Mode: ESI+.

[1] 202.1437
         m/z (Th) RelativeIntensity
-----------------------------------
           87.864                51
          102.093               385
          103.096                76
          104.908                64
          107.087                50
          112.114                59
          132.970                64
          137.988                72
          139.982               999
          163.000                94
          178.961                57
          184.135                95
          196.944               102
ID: Ion formula probably C10H20NO3+. Another ion of the same compound would help confirm this. Some main peaks are unassigned, so the spectrum may be mixed. RT 1.3 min.

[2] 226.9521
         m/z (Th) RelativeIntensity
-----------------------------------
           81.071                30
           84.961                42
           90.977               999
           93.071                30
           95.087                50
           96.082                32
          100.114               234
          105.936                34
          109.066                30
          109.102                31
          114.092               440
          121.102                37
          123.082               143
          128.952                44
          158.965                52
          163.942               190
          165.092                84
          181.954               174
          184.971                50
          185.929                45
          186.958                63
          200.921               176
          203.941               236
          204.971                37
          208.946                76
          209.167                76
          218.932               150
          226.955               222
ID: Reads as inorganic or metal-containing ion. (p = 0.80). RT 1.4 min.

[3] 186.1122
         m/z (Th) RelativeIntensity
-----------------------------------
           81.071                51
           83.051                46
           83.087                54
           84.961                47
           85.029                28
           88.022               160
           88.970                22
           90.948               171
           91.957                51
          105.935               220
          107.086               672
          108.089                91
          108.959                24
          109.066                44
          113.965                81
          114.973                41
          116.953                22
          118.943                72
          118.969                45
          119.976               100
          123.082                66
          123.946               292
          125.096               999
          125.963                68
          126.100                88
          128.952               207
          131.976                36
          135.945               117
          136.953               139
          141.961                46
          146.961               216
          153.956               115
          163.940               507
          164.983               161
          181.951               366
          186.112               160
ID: Ion formula probably C9H16NO3+. Some main peaks are unassigned, so the spectrum may be mixed. RT 1.4 min.

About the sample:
Organism: Homo sapiens
Instrument: Q Exactive
Preparation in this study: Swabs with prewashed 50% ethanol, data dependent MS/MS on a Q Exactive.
Extract: 50% ethanol swab
Material: skin or object surface swab
Data set: MS Group 4 Person 4.1 through 4.4
